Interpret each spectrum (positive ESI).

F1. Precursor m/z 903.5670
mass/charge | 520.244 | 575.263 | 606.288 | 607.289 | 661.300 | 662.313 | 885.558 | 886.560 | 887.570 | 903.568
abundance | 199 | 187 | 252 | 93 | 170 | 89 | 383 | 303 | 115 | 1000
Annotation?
Best ion formula, uncertain: C55H75N4O7+. This scan alone may not settle the call. Estimated probability 0.68. tR 528 s.
Peak assignments: 520.244 C29H34N3O6+; 575.263 C32H37N3O7+•; 661.300 C39H41N4O6+; 662.313 C41H44NO7+; 886.560 C55H74N4O6+•; 903.568 precursor

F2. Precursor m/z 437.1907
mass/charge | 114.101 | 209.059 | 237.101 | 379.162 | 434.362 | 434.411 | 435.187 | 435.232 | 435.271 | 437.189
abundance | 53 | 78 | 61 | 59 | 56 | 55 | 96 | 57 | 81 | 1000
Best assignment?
Best ion formula, uncertain: C25H29N2O3S+. This scan alone may not settle the call. tR 517 s.

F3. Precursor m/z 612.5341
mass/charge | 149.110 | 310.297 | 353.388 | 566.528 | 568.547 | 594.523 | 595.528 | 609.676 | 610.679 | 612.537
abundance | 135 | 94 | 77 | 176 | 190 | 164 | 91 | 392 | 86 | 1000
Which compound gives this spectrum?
Mass differences fit H2O to 594.523, CH2O2 to 566.528. tR 538 s.

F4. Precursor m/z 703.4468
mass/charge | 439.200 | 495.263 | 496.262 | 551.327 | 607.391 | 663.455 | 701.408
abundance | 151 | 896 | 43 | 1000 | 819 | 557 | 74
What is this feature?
Best ion formula, uncertain: C42H65NaO5P+. Estimated probability 0.87. tR 507 s.
Peak assignments: 439.200 C24H33NaO4P+; 495.263 C28H41NaO4P+; 607.391 C38H56O4P+ (loss of C4H9NaO); 663.455 C42H64O4P+ (loss of HNaO)

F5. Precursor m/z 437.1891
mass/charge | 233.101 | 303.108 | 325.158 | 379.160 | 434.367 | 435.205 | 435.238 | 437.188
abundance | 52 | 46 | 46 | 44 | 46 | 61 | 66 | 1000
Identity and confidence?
Best ion formula, uncertain: C25H29N2O3S+. This scan alone may not settle the call. tR 535 s.

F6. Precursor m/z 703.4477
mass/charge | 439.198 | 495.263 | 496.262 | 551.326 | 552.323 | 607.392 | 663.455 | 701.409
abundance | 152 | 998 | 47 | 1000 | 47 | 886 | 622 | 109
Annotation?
Best ion formula, uncertain: C42H65NaO5P+. Estimated probability 0.87. tR 504 s.
Peak assignments: 495.263 C28H41NaO4P+; 551.326 C32H49NaO4P+ (loss of C10H16O); 607.392 C38H56O4P+ (loss of C4H9NaO); 663.455 C42H64O4P+ (loss of HNaO)

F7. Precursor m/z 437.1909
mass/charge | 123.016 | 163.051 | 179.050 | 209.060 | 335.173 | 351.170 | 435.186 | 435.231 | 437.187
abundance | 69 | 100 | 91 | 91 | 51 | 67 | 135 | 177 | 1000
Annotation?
Best ion formula, uncertain: C25H29N2O3S+. This scan alone may not settle the call. tR 530 s.

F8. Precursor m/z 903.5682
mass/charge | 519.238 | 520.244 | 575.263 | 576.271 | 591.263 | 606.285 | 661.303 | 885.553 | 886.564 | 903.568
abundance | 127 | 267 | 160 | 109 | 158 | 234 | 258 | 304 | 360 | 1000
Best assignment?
Ion C55H75N4O7+, likely [M+H]+ of C55H74N4O7; structure open. Class: Tetrapyrroles and derivatives. This scan alone may not settle the call. Estimated probability 0.82. tR 531 s.
Peak assignments: 520.244 C29H34N3O6+; 575.263 C32H37N3O7+•; 576.271 C32H38N3O7+; 591.263 C37H37NO6+•; 606.285 C38H40NO6+; 661.303 C39H41N4O6+; 885.553 C55H73N4O6+ (loss of H2O); 903.568 precursor

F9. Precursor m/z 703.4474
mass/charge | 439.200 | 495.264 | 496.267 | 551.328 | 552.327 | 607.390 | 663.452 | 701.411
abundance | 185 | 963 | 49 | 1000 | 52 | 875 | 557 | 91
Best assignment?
Best ion formula, uncertain: C42H65NaO5P+. Estimated probability 0.87. tR 506 s.
Peak assignments: 439.200 C24H33NaO4P+; 495.264 C28H41NaO4P+; 551.328 C34H48O4P+ (loss of C8H17NaO)

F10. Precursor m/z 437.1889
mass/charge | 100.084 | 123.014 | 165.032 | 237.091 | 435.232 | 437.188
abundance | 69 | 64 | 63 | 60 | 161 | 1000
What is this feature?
Best ion formula, uncertain: C25H29N2O3S+. This scan alone may not settle the call. tR 520 s.

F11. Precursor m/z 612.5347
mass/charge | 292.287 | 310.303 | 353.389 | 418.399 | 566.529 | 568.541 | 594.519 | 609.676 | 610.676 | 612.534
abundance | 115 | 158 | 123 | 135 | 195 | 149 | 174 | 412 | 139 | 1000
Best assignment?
Unknown. tR 541 s.

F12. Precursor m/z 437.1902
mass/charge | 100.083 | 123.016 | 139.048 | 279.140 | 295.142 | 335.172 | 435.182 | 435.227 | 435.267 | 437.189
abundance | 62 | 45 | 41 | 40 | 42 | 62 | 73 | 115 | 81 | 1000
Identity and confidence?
Best ion formula, uncertain: C25H29N2O3S+. This scan alone may not settle the call. tR 532 s.

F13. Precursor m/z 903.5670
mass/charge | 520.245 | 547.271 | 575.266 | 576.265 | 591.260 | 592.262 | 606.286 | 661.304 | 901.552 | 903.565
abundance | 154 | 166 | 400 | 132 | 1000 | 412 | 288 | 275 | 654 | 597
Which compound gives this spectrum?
Best ion formula, uncertain: C55H75N4O7+. The call may need more than this one scan. Estimated probability 0.57. tR 552 s.
Peak assignments: 575.266 C35H35N4O4+; 591.260 C35H35N4O5+; 606.286 C38H40NO6+; 661.304 C41H43NO7+•; 903.565 precursor

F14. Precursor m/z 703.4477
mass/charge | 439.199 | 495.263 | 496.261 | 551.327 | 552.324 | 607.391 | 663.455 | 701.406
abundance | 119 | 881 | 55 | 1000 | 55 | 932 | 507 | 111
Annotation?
Best ion formula, uncertain: C42H65NaO5P+. Estimated probability 0.87. tR 509 s.
Peak assignments: 495.263 C28H41NaO4P+; 607.391 C38H56O4P+ (loss of C4H9NaO); 663.455 C42H64O4P+ (loss of HNaO)

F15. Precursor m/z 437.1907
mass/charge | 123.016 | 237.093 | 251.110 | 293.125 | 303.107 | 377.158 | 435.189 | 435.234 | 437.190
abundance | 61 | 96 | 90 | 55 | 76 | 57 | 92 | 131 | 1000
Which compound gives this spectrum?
Best ion formula, uncertain: C25H29N2O3S+. This scan alone may not settle the call. tR 528 s.

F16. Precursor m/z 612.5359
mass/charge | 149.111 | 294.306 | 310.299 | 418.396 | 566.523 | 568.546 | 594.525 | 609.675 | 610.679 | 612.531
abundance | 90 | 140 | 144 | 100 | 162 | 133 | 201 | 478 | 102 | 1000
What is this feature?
Mass differences fit H2O to 594.525, CO2 to 568.546. tR 537 s.

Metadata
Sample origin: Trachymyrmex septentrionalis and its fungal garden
MS platform: impact HD
This injection: latitude and longitude as deposited: 39.71 N, 74.66 W; extract: dichloromethane:methanol 2:1; chamber: top; material: fungus garden
Dataset: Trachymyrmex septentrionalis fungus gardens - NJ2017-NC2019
